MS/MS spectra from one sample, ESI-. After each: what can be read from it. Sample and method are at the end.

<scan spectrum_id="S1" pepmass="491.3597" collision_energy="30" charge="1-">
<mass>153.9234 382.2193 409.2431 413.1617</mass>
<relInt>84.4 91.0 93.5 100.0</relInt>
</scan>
Best ion formula, uncertain: C26H51O8-. A better scan would help confirm this. Much of the strong signal is not assigned to this ion. RT = 703 s

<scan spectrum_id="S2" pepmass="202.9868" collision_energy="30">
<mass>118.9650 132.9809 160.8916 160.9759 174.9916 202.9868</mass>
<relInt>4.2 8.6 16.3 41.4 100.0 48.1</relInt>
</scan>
Precursor loses CO to 174.9916, C2H2O to 160.9759. Candidate ion formulas, none certain: C5H4N2O5P- (63% of fragment height). Assuming C5H4N2O5P-: fragments: 174.9916 C4H4N2O4P-, 160.9759 C3H2N2O4P-, 132.9809 C2H2N2O3P-. RT = 703 s

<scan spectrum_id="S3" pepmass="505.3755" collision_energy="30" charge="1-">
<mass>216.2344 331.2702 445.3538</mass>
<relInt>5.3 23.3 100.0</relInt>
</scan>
Precursor loses C2H4O2 to 445.3538. The ion is C27H53O8-. A better scan would help confirm this. RT = 703 s

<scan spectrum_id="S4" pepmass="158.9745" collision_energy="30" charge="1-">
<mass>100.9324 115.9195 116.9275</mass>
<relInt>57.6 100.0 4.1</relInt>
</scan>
Likely inorganic or metal-containing ion. RT = 704 s

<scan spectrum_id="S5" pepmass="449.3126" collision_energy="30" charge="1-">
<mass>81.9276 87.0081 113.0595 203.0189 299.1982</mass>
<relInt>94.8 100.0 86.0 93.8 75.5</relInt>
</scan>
Best ion formula, uncertain: C23H45O8-. A better scan would help confirm this. RT = 704 s

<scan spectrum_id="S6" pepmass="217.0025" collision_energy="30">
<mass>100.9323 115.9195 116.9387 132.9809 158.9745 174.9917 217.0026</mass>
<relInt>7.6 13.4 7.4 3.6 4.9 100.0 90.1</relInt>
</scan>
Likely inorganic or metal-containing ion. RT = 704 s

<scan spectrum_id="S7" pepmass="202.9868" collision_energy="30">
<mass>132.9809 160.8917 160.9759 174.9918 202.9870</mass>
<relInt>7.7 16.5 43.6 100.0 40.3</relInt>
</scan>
Precursor loses CO to 174.9918, C2H2O to 160.9759. Candidate ion formulas, none certain: C5H4N2O5P- (63% of fragment height). Assuming C5H4N2O5P-: assigned ions: 174.9918 C4H4N2O4P-, 160.9759 C3H2N2O4P-. RT = 705 s

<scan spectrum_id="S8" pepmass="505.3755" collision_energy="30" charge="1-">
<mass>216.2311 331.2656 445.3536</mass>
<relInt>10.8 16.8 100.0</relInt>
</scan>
Precursor loses C2H4O2 to 445.3536. Best ion formula, uncertain: C27H53O8-. A better scan would help confirm this. RT = 706 s

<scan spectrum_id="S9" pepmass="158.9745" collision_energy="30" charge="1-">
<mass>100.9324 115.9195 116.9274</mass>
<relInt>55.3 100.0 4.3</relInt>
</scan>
Likely inorganic or metal-containing ion. RT = 706 s

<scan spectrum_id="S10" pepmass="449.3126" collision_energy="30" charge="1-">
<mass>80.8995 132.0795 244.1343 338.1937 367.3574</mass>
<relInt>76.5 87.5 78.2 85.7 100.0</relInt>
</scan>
Best ion formula, uncertain: C23H45O8-. A better scan would help confirm this. Much of the strong signal is not assigned to this ion. RT = 708 s

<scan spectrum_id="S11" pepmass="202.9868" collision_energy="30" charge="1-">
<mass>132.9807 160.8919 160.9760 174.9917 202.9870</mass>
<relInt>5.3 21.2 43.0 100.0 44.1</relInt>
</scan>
Precursor loses CO to 174.9917, C2H2O to 160.9760. Candidate ion formulas, none certain: C5H4N2O5P- (61% of fragment height). Assuming C5H4N2O5P-: fragments: 174.9917 C4H4N2O4P-, 160.9760 C3H2N2O4P-, 132.9807 C2H2N2O3P-. RT = 708 s

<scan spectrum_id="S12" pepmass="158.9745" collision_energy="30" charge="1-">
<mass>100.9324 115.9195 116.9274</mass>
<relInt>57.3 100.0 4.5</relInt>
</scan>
Likely inorganic or metal-containing ion. RT = 708 s

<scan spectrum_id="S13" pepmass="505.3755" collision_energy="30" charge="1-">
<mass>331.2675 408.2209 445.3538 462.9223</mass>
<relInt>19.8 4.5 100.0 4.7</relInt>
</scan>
Precursor loses C2H4O2 to 445.3538. Best ion formula, uncertain: C27H53O8-. RT = 709 s

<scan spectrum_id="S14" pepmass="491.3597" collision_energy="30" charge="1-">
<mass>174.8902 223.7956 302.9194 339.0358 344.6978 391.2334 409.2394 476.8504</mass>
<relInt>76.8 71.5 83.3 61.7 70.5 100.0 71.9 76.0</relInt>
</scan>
Best ion formula, uncertain: C26H51O8-. A better scan would help confirm this. Much of the strong signal is not assigned to this ion. RT = 710 s

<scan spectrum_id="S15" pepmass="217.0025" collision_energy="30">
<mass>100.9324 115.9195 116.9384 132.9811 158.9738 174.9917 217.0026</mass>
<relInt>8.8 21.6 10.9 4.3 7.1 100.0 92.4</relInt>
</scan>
Likely inorganic or metal-containing ion. RT = 710 s

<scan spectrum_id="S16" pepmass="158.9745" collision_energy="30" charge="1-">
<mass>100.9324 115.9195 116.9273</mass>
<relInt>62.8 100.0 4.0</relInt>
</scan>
Likely inorganic or metal-containing ion. RT = 711 s

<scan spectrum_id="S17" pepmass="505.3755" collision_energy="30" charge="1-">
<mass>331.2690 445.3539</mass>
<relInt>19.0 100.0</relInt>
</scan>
Precursor loses C2H4O2 to 445.3539. The ion is C27H53O8-. A better scan would help confirm this. RT = 712 s

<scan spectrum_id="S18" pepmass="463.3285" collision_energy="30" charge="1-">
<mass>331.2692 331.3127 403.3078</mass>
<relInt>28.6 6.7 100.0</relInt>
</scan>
Best ion formula, uncertain: C24H47O8-. RT = 712 s

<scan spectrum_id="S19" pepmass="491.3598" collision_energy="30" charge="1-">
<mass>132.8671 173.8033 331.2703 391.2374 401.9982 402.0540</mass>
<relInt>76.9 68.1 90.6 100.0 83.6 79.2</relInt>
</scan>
Best ion formula, uncertain: C26H51O8-. A better scan would help confirm this. Much of the strong signal is not assigned to this ion. RT = 713 s

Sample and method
Organism: Homo sapiens
Instrument: Thermo Q Exactive HF hybrid Orbitrap
Run details: material: iPSC-derived cardiomyocytes; genotype: wild type; mass range: lowmz; treatment: fatty acid supplementation; time: 12 days; method: reversed phase C18, negative mode
Study: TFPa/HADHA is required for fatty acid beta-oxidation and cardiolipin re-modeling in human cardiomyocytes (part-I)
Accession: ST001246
